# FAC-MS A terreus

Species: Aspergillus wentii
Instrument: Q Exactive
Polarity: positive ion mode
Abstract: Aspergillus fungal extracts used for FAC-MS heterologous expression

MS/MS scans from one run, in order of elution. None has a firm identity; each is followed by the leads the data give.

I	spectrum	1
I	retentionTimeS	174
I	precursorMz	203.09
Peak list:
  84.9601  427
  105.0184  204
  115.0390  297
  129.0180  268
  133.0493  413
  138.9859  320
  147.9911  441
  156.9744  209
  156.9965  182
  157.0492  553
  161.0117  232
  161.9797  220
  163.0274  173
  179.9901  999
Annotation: Fragments with one fitting formula: 157.0492 C7H9O4+, 133.0493 C5H9O4+, 129.0180 C5H5O4+, 115.0390 C5H7O3+, 105.0184 C3H5O4+.

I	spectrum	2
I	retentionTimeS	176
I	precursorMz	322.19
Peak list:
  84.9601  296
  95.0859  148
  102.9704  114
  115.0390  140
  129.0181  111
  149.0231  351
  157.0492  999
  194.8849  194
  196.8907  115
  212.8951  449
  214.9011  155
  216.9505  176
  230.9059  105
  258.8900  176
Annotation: Fragments with one fitting formula: 115.0390 C5H7O3+.

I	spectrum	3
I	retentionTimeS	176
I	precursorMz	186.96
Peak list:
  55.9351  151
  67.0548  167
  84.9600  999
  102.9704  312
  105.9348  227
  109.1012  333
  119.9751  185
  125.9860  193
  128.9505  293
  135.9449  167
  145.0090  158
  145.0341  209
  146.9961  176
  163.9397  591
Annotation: Reads as inorganic or metal-containing ion.

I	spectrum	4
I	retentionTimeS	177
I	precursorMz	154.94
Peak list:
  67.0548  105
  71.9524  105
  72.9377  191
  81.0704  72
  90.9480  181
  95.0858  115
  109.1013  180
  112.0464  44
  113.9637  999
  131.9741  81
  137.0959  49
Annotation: Unassigned.

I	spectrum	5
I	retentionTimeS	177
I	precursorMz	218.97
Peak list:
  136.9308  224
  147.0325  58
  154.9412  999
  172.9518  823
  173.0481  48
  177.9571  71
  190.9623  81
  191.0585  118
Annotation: Reads as inorganic or metal-containing ion.

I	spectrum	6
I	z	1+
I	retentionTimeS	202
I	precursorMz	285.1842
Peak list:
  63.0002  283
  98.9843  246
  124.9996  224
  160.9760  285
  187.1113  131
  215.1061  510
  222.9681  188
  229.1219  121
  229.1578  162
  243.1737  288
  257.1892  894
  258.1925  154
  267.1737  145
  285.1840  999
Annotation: Unknown.

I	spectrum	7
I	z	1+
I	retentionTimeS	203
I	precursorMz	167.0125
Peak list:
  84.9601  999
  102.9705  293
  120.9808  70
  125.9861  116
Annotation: Reads as calcium adduct ion (CaC5H7N2O2+).

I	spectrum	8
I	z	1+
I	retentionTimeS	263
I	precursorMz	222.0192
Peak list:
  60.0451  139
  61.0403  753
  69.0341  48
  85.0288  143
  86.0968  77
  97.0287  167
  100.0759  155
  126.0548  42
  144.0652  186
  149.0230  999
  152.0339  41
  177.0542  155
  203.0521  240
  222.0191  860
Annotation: Not annotated.

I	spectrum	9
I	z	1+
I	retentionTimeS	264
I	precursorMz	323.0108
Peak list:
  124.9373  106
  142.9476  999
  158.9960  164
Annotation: Reads as inorganic or metal-containing ion.

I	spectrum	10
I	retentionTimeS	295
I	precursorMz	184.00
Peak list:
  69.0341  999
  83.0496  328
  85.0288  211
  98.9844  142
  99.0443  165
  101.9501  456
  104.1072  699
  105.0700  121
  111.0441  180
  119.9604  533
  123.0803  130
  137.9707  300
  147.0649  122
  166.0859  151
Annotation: Not annotated.

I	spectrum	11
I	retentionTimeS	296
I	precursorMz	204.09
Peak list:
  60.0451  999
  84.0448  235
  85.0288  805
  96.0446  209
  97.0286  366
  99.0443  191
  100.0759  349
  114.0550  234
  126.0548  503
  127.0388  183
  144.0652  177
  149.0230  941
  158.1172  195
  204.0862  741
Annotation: Fragments with one fitting formula: 100.0759 C5H10NO+, 96.0446 C5H6NO+.

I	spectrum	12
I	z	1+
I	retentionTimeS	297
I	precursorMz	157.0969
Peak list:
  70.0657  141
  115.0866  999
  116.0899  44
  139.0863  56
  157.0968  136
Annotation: Fragments with one fitting formula: 139.0863 C7H11N2O+, 115.0866 C5H11N2O+.

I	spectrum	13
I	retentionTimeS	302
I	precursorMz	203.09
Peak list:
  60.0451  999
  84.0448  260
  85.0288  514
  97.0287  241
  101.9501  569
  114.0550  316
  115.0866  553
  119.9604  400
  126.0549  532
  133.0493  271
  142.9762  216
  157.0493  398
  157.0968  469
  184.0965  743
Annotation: Fragments with one fitting formula: 157.0968 C7H13N2O2+, 157.0493 C7H9O4+, 133.0493 C5H9O4+, 126.0549 C6H8NO2+, 97.0287 C5H5O2+.

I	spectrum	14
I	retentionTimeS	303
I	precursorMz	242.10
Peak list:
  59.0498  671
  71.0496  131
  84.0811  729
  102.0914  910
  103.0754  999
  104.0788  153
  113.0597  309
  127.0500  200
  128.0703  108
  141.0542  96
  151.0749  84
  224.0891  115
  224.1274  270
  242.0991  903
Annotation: Fragments with one fitting formula: 141.0542 C7H9O3+, 128.0703 C6H10NO2+, 113.0597 C6H9O2+, 103.0754 C5H11O2+, 102.0914 C5H12NO+, 84.0811 C5H10N+.

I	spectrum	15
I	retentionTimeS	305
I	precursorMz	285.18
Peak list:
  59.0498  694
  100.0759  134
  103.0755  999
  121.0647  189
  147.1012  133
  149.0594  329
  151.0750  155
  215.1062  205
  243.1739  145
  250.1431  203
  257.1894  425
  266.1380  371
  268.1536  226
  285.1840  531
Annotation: Fragments with one fitting formula: 151.0750 C9H11O2+, 147.1012 C7H15O3+, 121.0647 C8H9O+, 103.0755 C5H11O2+, 100.0759 C5H10NO+.

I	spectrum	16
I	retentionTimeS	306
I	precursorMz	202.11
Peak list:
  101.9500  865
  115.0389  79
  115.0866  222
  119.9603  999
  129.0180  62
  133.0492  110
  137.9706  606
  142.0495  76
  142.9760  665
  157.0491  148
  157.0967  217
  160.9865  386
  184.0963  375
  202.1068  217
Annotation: No annotation.

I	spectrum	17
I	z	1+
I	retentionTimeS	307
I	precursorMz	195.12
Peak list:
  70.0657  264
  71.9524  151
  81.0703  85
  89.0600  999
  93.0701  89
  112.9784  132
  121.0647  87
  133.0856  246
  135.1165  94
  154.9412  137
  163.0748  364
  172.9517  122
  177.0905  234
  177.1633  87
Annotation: Fragments with one fitting formula: 135.1165 C10H15+, 93.0701 C7H9+.

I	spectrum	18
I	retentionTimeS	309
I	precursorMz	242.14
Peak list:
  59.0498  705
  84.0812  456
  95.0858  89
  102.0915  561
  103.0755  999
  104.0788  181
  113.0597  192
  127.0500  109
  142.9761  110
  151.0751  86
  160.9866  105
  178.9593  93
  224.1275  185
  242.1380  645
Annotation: Fragments with one fitting formula: 151.0751 C9H11O2+, 113.0597 C6H9O2+, 103.0755 C5H11O2+, 102.0915 C5H12NO+, 95.0858 C7H11+.

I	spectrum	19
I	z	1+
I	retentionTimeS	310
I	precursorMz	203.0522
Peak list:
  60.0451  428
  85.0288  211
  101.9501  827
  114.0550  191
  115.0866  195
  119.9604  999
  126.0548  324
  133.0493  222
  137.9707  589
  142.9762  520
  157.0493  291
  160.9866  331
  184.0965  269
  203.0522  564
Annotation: Fragments with one fitting formula: 133.0493 C5H9O4+, 126.0548 C6H8NO2+.

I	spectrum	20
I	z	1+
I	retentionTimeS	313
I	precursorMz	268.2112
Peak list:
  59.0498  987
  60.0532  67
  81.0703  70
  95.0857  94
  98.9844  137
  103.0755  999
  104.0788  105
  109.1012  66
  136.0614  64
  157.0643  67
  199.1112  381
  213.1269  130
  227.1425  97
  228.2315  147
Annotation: Fragments with one fitting formula: 109.1012 C8H13+, 95.0857 C7H11+.

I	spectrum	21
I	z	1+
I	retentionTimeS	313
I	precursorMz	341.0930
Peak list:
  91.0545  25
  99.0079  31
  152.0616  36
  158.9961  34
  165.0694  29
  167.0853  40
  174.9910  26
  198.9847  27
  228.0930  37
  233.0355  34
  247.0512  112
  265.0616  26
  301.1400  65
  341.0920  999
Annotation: Fragments with one fitting formula: 99.0079 C4H3O3+, 91.0545 C7H7+.

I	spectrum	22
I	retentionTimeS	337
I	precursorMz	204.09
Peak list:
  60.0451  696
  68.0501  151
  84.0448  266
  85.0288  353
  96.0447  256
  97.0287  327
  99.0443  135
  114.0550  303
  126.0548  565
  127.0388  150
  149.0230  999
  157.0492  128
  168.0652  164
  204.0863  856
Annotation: Fragments with one fitting formula: 96.0447 C5H6NO+.

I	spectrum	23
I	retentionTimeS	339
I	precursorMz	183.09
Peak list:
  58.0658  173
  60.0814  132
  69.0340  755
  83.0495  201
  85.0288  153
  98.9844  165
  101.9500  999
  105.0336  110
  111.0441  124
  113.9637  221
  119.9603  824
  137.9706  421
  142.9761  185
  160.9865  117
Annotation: Fragments with one fitting formula: 111.0441 C6H7O2+.

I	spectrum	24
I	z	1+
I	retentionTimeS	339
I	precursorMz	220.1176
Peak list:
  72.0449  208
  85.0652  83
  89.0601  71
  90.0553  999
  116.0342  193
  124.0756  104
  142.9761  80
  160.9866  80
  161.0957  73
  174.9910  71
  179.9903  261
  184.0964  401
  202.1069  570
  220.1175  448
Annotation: Fragments with one fitting formula: 116.0342 C4H6NO3+, 90.0553 C3H8NO2+.

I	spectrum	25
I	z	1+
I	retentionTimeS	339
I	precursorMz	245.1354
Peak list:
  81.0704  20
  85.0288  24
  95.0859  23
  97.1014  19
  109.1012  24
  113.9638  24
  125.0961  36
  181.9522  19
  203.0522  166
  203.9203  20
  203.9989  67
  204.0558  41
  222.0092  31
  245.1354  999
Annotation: Fragments with one fitting formula: 109.1012 C8H13+.

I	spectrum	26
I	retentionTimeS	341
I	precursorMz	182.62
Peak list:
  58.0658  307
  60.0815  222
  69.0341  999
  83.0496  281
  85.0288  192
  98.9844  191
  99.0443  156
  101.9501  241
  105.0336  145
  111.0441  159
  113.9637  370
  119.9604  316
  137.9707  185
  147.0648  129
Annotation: Unassigned.

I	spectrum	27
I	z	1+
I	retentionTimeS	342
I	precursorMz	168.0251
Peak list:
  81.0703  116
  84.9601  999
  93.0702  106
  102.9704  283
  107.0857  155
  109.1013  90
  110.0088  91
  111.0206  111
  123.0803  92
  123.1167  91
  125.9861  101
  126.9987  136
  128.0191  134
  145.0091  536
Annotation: Unknown.

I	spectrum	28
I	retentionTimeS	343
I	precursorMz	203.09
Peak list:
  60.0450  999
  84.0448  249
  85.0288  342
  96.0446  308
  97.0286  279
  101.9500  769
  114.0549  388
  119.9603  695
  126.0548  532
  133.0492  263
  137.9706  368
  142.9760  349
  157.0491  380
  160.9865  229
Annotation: Fragments with one fitting formula: 157.0491 C7H9O4+, 133.0492 C5H9O4+, 126.0548 C6H8NO2+, 97.0286 C5H5O2+, 96.0446 C5H6NO+, 85.0288 C4H5O2+.

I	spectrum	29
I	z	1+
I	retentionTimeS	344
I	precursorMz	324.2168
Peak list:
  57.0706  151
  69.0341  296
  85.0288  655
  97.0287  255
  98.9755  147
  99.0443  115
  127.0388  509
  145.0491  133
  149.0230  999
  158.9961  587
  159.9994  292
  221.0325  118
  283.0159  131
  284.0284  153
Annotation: Fragments with one fitting formula: 145.0491 C6H9O4+, 127.0388 C6H7O3+, 99.0443 C5H7O2+, 97.0287 C5H5O2+.
